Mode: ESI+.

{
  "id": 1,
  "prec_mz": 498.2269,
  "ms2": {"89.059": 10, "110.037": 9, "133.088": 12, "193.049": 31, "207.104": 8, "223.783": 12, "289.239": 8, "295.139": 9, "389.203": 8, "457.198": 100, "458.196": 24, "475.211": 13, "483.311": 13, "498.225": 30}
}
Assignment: By mass alone: 89.059 C4H9O2+. No confident formula. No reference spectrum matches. tR 251 s.

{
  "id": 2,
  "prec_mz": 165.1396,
  "ms2": {"82.068": 26, "96.083": 43, "111.117": [100, "C8H15+ loss of C2H2N2"], "121.100": [57, "C9H13+ loss of CH4N2"], "138.130": 82, "165.137": [34, "C10H17N2+ precursor"]}
}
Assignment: C10H17N2+; most likely C10H16N2 as [M+H]+. No structure assigned. A better scan would help confirm this. tR 260 s.
Structure candidates for C10H16N2 [M+H]+, most likely first: 2,5-diisocyano-2,5-dimethylhexane, [C-]#[N+]C(C)(C)CCC(C)(C)[N+]#[C-], p=0.08; 1,8-diisocyanooctane, [C-]#[N+]CCCCCCCC[N+]#[C-], p=0.04; something else, p=0.88

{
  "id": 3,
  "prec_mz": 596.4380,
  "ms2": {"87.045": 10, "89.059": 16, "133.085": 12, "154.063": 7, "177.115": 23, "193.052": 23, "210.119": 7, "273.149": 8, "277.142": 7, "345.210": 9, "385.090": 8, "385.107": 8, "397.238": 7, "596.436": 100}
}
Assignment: By mass alone: 89.059 C4H9O2+, 87.045 C4H7O2+. No confident formula. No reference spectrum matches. tR 287 s.

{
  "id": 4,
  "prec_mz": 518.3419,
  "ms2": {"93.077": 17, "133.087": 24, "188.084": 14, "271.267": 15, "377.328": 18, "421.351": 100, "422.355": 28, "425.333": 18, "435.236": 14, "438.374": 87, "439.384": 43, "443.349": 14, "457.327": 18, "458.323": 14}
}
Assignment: Mass differences fit C2H4O2 to 458.323, HPO3 to 438.374. No confident formula. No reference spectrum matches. tR 368 s.

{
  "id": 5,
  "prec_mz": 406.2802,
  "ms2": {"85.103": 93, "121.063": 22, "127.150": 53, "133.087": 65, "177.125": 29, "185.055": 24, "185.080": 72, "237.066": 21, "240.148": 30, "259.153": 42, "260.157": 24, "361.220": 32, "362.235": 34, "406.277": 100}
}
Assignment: Mass differences fit C2H7N to 361.220. By mass alone: 127.150 C9H19+, 85.103 C6H13+. No confident formula. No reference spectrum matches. tR 383 s.

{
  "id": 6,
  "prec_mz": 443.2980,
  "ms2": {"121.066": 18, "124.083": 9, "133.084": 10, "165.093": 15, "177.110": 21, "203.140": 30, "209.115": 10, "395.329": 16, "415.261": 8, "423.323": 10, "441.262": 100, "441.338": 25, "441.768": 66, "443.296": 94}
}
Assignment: Best ion formula, uncertain: C24H43O7+. A better scan would help confirm this. Some main peaks are unassigned, so the spectrum may be mixed. tR 383 s.

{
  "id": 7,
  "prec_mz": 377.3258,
  "ms2": {"89.061": 30, "99.118": [6, "C7H15+"], "133.085": 25, "163.042": 6, "173.132": [7, "C13H17+"], "177.115": 14, "195.124": [54, "C8H19O5+"], "195.151": 7, "201.130": 6, "272.243": 6, "313.005": 10, "343.223": 7, "359.260": 7, "377.328": [100, "C21H45O5+ precursor"]}
}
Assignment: Best ion formula, uncertain: C21H45O5+. tR 404 s.
Structure candidates for C21H44O5 [M+H]+, most likely first: 2-[2-[2-(2-tridecoxyethoxy)ethoxy]ethoxy]ethanol, CCCCCCCCCCCCCOCCOCCOCCOCCO, p=0.38; 2-[2-[2-[2-(11-methyldodecoxy)ethoxy]ethoxy]ethoxy]ethanol, CC(C)CCCCCCCCCCOCCOCCOCCOCCO, p=0.03; something else, p=0.59

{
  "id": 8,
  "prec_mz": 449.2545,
  "ms2": {"113.135": 5, "239.151": [5, "C10H23O6+"], "243.152": 4, "275.169": [4, "C14H27O3S+"], "297.294": 7, "369.296": [100, "C20H42NaO4+ loss of SO3"], "370.299": 29, "389.249": [5, "C18H38NaO7+ loss of C2H4S"], "415.306": 6, "447.309": 6, "447.379": 7, "449.252": [15, "C20H42NaO7S+ precursor"]}
}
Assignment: Best ion formula, uncertain: C20H42NaO7S+. tR 419 s.
Structure candidates for C20H42O7S [M+Na]+, most likely first: 2-[2-(2-tetradecoxyethoxy)ethoxy]ethyl hydrogen sulfate, CCCCCCCCCCCCCCOCCOCCOCCOS(=O)(=O)O, p=0.38; something else, p=0.62

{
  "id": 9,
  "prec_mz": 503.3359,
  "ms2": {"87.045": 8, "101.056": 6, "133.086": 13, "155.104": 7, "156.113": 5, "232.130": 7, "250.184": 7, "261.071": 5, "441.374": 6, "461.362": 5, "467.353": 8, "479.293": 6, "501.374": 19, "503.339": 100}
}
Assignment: By mass alone: 87.045 C4H7O2+. No confident formula. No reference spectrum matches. tR 430 s.

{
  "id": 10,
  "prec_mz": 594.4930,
  "ms2": {"99.079": [4, "C6H11O+"], "103.076": [6, "C5H11O2+"], "145.123": [100, "C8H17O2+"], "146.124": 7, "217.178": [10, "C12H25O3+"], "229.214": [5, "C14H29O2+"], "243.235": 4, "289.237": [33, "C16H33O4+"], "361.292": [4, "C20H41O5+"], "433.355": [5, "C24H49O6+"], "577.471": [19, "C32H65O8+ loss of NH3"], "578.465": [9, "C31H64NO8+ loss of CH4"], "594.499": [13, "C32H68NO8+ precursor"]}
}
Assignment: C32H68NO8+; most likely C32H64O8 as [M+NH4]+. No structure assigned. Class: Organooxygen compounds. tR 450 s.
Structure candidates for C32H64O8 [M+NH4]+, most likely first: 1,6,11,16,21,26,31,36-octaoxacyclotetracontane, C1CCOCCCCOCCCCOCCCCOCCCCOCCCCOCCCCOCCCCOC1, p=0.38; something else, p=0.62

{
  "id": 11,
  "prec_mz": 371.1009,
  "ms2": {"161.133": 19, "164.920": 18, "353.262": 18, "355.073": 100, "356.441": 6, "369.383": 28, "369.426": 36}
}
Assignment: Best ion formula, uncertain: C16H19O10+. May be an in-source fragment. Some main peaks are unassigned, so the spectrum may be mixed. tR 495 s.

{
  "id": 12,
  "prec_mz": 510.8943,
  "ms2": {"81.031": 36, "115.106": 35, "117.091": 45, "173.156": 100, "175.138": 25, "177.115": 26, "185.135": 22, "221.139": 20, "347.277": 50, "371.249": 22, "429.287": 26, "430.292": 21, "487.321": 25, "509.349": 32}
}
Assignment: No confident formula. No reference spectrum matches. tR 501 s.

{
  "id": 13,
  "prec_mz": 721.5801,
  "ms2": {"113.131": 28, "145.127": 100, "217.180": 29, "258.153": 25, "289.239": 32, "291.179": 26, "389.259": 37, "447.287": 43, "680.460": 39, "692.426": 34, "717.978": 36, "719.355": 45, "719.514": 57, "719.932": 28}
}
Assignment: Best ion formula, uncertain: C40H81O10+. Some main peaks are unassigned, so the spectrum may be mixed. tR 509 s.

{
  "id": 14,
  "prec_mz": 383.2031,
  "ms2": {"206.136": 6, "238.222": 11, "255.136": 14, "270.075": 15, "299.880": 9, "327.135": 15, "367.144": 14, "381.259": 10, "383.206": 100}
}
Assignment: Best ion formula, uncertain: C18H32NaO7+. tR 590 s.

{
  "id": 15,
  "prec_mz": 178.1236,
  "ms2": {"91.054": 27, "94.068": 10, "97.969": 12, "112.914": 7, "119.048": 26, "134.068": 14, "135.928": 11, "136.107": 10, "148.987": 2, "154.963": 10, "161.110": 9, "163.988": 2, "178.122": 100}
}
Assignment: Best ion formula, uncertain: C11H16NO+. tR 598 s.

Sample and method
Sample origin: Homo sapiens
MS platform: maXis
Preparation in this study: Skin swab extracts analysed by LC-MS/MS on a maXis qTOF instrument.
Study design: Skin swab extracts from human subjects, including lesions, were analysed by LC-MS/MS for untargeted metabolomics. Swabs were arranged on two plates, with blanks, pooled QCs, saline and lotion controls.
Material: skin swab extract
Data set: skin swabs
